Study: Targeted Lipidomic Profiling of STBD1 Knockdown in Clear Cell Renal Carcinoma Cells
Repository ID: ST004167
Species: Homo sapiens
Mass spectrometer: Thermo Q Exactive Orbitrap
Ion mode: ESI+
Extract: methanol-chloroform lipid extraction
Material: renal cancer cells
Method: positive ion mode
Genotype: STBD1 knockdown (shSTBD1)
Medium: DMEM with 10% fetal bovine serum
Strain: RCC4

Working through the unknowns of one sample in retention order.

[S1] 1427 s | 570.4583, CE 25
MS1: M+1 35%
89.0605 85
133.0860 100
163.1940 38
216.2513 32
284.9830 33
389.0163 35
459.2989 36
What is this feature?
Likely formula C29H60O9 ([M+NH4]+, ion C29H64NO9+). Likely class: Organooxygen compounds. This scan alone may not settle the call. Estimated probability 0.86.
Candidates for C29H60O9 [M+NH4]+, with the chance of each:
CCCCCCCCCCCCCOCCOCCOCCOCCOCCOCCOCCOCCO 0.29
CC(C)CCCCCCCCCCOCCOCCOCCOCCOCCOCCOCCOCCO 0.04
CCCCCCCCCCCCOCC(C)OCCOCCOCCOCCOCCOCCOCCO 0.03
none of these 0.64
Peaks:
133.0860 C6H13O3+
89.0605 C4H9O2+

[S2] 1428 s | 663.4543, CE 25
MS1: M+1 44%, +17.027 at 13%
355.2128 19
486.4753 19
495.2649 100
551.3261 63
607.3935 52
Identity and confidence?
[M+H]+ of C42H63O4P; best candidate, uncertain: Tris(2,4-di-tert-butylphenyl)phosphate, CC(C)(C)c1ccc(OP(=O)(Oc2ccc(C(C)(C)C)cc2C(C)(C)C)Oc2ccc(C(C)(C)C)cc2C(C)(C)C)c(C(C)(C)C)c1.

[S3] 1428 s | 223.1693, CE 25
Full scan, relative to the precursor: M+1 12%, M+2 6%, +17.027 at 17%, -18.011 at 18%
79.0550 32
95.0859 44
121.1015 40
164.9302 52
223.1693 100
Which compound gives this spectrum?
Ion formula probably C14H23O2+. Estimated probability 0.87.
Candidates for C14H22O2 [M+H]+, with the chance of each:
C=C(C)C(=O)OC1CC2CCC1(C)C2(C)C 0.38
C=CC(=O)OC1(C)C2(C)CCC(C2)C1(C)C 0.06
none of these 0.56
Peaks:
223.1693 precursor
121.1015 C9H13+
95.0859 C7H11+
79.0550 C6H7+

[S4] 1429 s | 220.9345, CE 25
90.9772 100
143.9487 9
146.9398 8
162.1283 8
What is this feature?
Likely inorganic or metal-containing ion. Estimated probability 0.65.

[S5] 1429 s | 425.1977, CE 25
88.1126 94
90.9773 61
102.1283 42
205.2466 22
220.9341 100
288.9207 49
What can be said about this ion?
By mass alone: 102.1283 C6H16N+, 88.1126 C5H14N+. The spectrum may be mixed.

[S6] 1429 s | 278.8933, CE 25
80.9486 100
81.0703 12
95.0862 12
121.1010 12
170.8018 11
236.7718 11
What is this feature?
Likely inorganic or metal-containing ion. This scan alone may not settle the call. Estimated probability 0.78. The spectrum may be mixed.

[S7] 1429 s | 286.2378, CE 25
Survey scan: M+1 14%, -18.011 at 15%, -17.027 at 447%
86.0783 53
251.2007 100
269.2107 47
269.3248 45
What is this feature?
The ion is C16H32NO3+.

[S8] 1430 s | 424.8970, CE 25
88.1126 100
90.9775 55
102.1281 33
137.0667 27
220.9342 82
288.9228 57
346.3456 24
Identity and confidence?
Likely inorganic or metal-containing ion. Estimated probability 0.80. The spectrum may be mixed.

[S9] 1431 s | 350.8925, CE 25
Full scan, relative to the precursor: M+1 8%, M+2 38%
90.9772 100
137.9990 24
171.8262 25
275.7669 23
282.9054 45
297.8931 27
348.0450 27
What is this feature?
Likely inorganic or metal-containing ion. Estimated probability 0.65.

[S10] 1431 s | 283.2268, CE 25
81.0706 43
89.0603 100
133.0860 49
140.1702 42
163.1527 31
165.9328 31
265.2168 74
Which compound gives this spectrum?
Ion formula probably C17H31O3+. Estimated probability 0.87. The spectrum may be mixed.
Peaks:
265.2168 C17H29O2+ (loss of H2O)
81.0706 C6H9+

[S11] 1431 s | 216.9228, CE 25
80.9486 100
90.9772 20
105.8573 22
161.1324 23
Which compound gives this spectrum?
Likely inorganic or metal-containing ion. Estimated probability 0.65. The spectrum may be mixed.

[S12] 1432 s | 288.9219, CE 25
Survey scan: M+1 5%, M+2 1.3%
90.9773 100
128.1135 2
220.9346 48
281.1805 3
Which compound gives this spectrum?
Likely inorganic or metal-containing ion. Estimated probability 0.65.

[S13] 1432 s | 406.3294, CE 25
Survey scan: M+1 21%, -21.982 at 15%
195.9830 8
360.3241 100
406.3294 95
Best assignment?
Ion formula probably C23H45NNaO3+. This scan alone may not settle the call.

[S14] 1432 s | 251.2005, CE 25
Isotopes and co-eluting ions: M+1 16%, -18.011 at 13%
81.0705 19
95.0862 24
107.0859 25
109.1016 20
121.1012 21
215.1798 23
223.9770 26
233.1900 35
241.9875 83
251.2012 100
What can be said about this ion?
The ion is C16H27O2+. Estimated probability 0.91.
Peaks:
251.2012 precursor
215.1798 C16H23+ (loss of 2 H2O)
121.1012 C9H13+
109.1016 C8H13+
107.0859 C8H11+
95.0862 C7H11+
81.0705 C6H9+

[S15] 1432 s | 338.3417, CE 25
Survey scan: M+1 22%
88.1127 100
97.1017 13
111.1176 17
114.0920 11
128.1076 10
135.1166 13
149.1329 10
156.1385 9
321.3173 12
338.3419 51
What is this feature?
Likely the lipid FA 22:1 amide (C22H43NO, [M+H]+). Estimated probability 0.78.
Peaks:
338.3419 precursor
321.3173 C22H41O+ (loss of NH3)
156.1385 C9H18NO+
149.1329 C11H17+
135.1166 C10H15+
128.1076 C7H14NO+
114.0920 C6H12NO+
111.1176 C8H15+
97.1017 C7H13+
88.1127 C5H14N+
